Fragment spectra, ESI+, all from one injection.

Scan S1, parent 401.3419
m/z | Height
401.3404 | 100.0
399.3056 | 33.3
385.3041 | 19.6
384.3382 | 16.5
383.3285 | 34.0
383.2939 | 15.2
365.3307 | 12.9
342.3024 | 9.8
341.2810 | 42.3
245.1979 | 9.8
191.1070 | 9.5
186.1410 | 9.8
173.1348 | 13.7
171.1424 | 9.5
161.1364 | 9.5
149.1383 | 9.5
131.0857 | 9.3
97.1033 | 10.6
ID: Tentative composition C27H45O2+. Retention time: 7.1 min.

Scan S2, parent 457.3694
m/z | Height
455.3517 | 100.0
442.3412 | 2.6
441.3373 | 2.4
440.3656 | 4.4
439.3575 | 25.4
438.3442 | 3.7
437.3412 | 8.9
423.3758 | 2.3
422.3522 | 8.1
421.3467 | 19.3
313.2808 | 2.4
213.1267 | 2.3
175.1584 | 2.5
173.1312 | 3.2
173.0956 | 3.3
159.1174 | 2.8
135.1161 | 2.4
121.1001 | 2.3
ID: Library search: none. Ranked ion formulas (unconfirmed): C30H49O3+ (score 0.79, explains 68%). If C30H49O3+: peaks explained: 439.3575 C30H47O2+, 421.3467 C30H45O+. Neutral losses: H2O to 439.3575, 2 H2O to 421.3467. Retention time: 7.1 min.

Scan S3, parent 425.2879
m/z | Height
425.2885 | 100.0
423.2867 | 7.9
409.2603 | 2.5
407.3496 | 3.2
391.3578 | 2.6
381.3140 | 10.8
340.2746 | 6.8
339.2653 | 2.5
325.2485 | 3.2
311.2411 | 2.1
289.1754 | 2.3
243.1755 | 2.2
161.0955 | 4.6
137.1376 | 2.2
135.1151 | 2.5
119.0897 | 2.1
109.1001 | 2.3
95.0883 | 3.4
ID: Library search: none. No formula scored well. Retention time: 7.1 min.

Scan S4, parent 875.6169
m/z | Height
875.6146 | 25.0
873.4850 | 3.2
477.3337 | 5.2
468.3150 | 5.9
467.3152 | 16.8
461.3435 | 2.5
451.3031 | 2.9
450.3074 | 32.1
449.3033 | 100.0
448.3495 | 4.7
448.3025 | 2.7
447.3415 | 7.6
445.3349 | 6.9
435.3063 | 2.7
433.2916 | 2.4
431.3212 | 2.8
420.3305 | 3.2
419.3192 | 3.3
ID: Tentative composition C56H84NaO6+. (p = 0.61). Retention time: 7.1 min.
Assigned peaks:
  467.3152: C30H43O4+
  875.6146: C56H84NaO6+ precursor

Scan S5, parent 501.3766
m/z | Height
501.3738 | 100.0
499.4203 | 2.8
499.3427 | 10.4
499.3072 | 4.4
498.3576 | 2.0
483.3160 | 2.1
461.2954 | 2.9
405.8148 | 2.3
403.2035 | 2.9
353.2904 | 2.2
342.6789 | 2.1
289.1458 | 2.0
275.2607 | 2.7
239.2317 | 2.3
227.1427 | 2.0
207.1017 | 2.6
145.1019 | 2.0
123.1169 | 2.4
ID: The ion is C26H54NaO7+. Another ion of the same compound would help confirm this. Retention time: 7.1 min.

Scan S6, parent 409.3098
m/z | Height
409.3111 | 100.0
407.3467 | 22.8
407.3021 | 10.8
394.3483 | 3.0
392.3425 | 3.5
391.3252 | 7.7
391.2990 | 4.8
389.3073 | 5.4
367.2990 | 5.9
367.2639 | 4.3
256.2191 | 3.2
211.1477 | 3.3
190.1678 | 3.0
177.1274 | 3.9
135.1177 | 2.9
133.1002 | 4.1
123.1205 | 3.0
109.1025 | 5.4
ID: Tentative composition C28H41O2+. Retention time: 7.1 min.

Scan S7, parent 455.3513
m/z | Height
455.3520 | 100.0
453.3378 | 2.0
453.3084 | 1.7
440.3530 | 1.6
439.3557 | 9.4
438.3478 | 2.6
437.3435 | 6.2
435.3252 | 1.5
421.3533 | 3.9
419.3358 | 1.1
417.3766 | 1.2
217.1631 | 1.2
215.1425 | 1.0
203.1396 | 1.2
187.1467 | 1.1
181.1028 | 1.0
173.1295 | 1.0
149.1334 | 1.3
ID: The ion is C30H47O3+. Retention time: 7.1 min.

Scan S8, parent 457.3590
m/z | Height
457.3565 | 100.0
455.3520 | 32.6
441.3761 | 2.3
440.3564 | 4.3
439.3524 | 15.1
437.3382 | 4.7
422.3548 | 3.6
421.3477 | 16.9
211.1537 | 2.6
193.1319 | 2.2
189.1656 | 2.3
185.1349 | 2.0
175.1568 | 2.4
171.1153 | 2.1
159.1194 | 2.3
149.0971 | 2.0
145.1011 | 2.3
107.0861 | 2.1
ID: Tentative composition C30H47O3+. The selected precursor is its M+2 isotope peak. Retention time: 7.1 min.
